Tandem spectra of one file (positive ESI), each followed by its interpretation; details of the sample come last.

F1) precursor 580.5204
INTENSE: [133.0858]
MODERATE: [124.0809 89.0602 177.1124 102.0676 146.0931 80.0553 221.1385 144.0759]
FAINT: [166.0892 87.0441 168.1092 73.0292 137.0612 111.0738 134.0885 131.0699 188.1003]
Small ions: 133.0858 C6H13O3+, 89.0602 C4H9O2+, 87.0441 C4H7O2+. Commonly read as 133.0858 (polyethylene glycol unit), 89.0602 (polyethylene glycol unit), though other structures fit. Observed at 5.4 min.

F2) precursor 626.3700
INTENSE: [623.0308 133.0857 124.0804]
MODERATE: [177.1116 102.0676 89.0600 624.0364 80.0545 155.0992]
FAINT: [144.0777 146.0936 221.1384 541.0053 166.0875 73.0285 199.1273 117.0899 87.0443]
Small ions: 89.0600 C4H9O2+, 87.0443 C4H7O2+, 73.0285 C3H5O2+. Commonly read as 89.0600 (polyethylene glycol unit), though other structures fit. Observed at 5.5 min.

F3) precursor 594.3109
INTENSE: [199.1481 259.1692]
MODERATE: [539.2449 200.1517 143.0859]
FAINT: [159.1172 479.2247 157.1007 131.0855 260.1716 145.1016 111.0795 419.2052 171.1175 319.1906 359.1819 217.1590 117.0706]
Ion C27H48NO13+, likely [M+NH4]+ of C27H44O13; structure open. A better scan would help confirm this. Estimated probability 0.86. Observed at 5.5 min.
Peak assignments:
319.1906 C19H27O4+
259.1692 C17H23O2+
217.1590 C15H21O+
199.1481 C15H19+
171.1175 C13H15+
159.1172 C12H15+
157.1007 C12H13+
145.1016 C11H13+
143.0859 C11H11+
131.0855 C10H11+
117.0706 C9H9+
111.0795 C7H11O+

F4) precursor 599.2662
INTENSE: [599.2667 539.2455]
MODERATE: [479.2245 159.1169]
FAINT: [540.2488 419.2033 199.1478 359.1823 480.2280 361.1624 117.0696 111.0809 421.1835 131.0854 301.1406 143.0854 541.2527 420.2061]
Best ion formula, uncertain: C27H44NaO13+. Estimated probability 0.53. Observed at 5.6 min.
Peak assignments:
599.2667 C27H44NaO13+ (precursor)
539.2455 C25H40NaO11+ loss of C2H4O2
479.2245 C23H36NaO9+ loss of C4H8O4
421.1835 C20H30NaO8+ loss of C7H14O5
419.2033 C21H32NaO7+ loss of C6H12O6
361.1624 C18H26NaO6+
359.1823 C19H28NaO5+
301.1406 C16H22NaO4+
199.1478 C15H19+
159.1169 C12H15+
143.0854 C11H11+
131.0854 C10H11+
117.0696 C9H9+
111.0809 C7H11O+

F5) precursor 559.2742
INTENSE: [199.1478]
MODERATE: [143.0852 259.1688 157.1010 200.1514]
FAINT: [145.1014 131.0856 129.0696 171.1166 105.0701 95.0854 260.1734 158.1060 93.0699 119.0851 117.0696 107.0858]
Best ion formula, uncertain: C27H43O12+. Estimated probability 0.70. Observed at 5.6 min.
Peak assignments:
259.1688 C17H23O2+
199.1478 C15H19+
171.1166 C13H15+
157.1010 C12H13+
145.1014 C11H13+
143.0852 C11H11+
131.0856 C10H11+
129.0696 C10H9+
105.0701 C8H9+
95.0854 C7H11+

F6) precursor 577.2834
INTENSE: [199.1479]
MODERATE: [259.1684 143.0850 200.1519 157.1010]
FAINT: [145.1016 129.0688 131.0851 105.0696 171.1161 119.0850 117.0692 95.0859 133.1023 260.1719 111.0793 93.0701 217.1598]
Small ions: 157.1010 C12H13+, 145.1016 C11H13+, 143.0850 C11H11+, 131.0851 C10H11+, 119.0850 C9H11+, 105.0696 C8H9+. Observed at 5.6 min.

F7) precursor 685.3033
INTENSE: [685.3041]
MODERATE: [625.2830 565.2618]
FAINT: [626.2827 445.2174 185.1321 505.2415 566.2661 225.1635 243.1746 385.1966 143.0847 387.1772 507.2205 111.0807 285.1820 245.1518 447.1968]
Neutral losses: C2H4O2 to 625.2830, C6H12O6 to 505.2415. Small ions: 111.0807 C7H11O+. Observed at 5.8 min.

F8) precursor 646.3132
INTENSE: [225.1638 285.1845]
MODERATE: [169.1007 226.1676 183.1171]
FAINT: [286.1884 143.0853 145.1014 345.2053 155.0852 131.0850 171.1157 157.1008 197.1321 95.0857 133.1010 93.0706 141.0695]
Small ions: 169.1007 C13H13+, 157.1008 C12H13+, 155.0852 C12H11+, 145.1014 C11H13+, 143.0853 C11H11+, 141.0695 C11H9+, 133.1010 C10H13+, 131.0850 C10H11+, 95.0857 C7H11+, 93.0706 C7H9+. Observed at 5.8 min.

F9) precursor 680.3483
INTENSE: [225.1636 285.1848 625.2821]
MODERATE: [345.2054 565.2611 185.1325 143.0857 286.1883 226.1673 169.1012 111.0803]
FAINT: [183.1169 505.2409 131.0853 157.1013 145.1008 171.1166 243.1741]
Small ions: 171.1166 C13H15+, 169.1012 C13H13+, 157.1013 C12H13+, 145.1008 C11H13+, 143.0857 C11H11+, 131.0853 C10H11+, 111.0803 C7H11O+. Observed at 5.8 min.

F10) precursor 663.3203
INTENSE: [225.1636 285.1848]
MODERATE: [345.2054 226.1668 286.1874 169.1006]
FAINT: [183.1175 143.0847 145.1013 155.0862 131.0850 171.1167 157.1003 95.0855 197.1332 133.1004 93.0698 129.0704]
Small ions: 171.1167 C13H15+, 169.1006 C13H13+, 155.0862 C12H11+, 145.1013 C11H13+, 131.0850 C10H11+, 129.0704 C10H9+, 95.0855 C7H11+, 93.0698 C7H9+. Observed at 5.8 min.

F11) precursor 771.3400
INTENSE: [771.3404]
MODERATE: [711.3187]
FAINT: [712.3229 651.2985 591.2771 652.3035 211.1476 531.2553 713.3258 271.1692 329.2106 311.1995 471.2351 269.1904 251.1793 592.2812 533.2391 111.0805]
Neutral losses: C2H4O2 to 711.3187, C6H12O6 to 591.2771. Observed at 6.0 min.

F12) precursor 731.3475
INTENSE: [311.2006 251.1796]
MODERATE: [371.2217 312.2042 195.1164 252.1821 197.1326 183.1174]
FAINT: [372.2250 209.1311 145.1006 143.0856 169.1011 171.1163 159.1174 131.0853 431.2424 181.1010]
Small ions: 171.1163 C13H15+, 169.1011 C13H13+, 159.1174 C12H15+, 145.1006 C11H13+, 143.0856 C11H11+, 131.0853 C10H11+. Observed at 6.0 min.

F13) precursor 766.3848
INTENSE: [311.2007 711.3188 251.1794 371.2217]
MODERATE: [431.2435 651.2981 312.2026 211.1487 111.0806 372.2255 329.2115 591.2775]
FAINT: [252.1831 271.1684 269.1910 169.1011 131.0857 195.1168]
Small ions: 169.1011 C13H13+, 131.0857 C10H11+, 111.0806 C7H11O+. Observed at 6.0 min.

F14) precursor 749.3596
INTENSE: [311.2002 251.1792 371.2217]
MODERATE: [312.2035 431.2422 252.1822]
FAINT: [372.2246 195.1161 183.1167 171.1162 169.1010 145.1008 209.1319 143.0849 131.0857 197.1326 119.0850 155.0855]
Small ions: 169.1010 C13H13+, 155.0855 C12H11+, 145.1008 C11H13+, 131.0857 C10H11+, 119.0850 C9H11+. Observed at 6.0 min.

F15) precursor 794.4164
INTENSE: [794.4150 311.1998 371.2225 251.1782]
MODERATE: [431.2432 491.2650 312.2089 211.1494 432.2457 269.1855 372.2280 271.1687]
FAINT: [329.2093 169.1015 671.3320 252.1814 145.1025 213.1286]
Small ions: 169.1015 C13H13+. Observed at 6.0 min.

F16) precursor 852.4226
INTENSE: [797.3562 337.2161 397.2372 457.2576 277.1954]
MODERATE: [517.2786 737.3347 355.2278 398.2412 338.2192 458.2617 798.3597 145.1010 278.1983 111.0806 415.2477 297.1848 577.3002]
Small ions: 145.1010 C11H13+, 111.0806 C7H11O+. Observed at 6.2 min.

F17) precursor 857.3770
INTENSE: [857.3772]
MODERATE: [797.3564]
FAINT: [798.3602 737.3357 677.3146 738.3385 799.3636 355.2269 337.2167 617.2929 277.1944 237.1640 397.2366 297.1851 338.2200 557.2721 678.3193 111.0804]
Neutral losses: C2H4O2 to 797.3564, C6H12O6 to 677.3146. Observed at 6.2 min.

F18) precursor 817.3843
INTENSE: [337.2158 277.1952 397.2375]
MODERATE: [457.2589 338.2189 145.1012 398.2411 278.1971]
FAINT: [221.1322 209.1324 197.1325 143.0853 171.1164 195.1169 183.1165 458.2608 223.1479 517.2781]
Small ions: 171.1164 C13H15+, 145.1012 C11H13+, 143.0853 C11H11+. Observed at 6.2 min.

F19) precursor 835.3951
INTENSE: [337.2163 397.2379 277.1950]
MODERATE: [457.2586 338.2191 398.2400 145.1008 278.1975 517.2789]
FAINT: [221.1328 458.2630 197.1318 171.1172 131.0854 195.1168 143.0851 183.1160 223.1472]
Small ions: 171.1172 C13H15+, 145.1008 C11H13+, 143.0851 C11H11+, 131.0854 C10H11+. Observed at 6.2 min.

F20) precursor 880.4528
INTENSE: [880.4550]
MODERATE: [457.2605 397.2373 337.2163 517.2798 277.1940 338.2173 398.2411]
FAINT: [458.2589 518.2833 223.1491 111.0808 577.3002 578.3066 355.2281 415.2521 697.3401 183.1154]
Small ions: 111.0808 C7H11O+. Observed at 6.2 min.

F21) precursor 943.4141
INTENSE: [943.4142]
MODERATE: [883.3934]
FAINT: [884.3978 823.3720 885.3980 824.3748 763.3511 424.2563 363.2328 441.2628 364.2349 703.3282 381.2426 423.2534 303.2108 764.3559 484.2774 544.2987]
Neutral losses: C2H4O2 to 883.3934, C6H12O6 to 763.3511. Observed at 6.3 min.

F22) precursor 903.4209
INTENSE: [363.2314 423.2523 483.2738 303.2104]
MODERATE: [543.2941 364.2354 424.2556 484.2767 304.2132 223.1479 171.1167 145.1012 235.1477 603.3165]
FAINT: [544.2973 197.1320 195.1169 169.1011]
Small ions: 171.1167 C13H15+, 169.1011 C13H13+, 145.1012 C11H13+. Observed at 6.4 min.

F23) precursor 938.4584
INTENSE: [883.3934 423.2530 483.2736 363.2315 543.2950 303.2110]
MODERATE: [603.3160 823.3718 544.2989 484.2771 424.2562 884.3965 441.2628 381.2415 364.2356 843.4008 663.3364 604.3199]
Unknown. Observed at 6.4 min.

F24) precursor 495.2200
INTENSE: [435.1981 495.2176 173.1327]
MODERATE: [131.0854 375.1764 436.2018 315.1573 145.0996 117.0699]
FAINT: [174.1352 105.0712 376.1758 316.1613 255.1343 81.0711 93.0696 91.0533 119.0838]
Best ion formula, uncertain: C23H36NaO10+. Estimated probability 0.69. Observed at 6.4 min.
Peak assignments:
495.2176 C23H36NaO10+ (precursor)
435.1981 C21H32NaO8+ loss of C2H4O2
315.1573 C17H24NaO4+ loss of C6H12O6
173.1327 C13H17+
131.0854 C10H11+
117.0699 C9H9+
93.0696 C7H9+
91.0533 C7H7+

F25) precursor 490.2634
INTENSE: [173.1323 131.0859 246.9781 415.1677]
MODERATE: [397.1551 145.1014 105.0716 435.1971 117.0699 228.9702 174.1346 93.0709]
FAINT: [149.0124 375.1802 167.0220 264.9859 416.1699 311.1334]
Ion C23H40NO10+, likely [M+NH4]+ of C23H36O10; structure open. Estimated probability 0.89. Observed at 6.4 min.
Peak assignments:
375.1802 C21H27O6+ loss of C2H13NO4
311.1334 C12H23O9+ loss of C11H17NO
173.1323 C13H17+
167.0220 C7H5NO4+•
145.1014 C11H13+
131.0859 C10H11+
117.0699 C9H9+
93.0709 C7H9+

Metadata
Source given for the study: food metagenome
Mass spectrometer: maXis
Sample: material: food and beverage; extract: ethanol; method: C18 RP-UHPLC, Bruker maXis Impact Q-TOF, positive mode LC-MS/MS
Project: Global Foodomics dataset 3500
Repository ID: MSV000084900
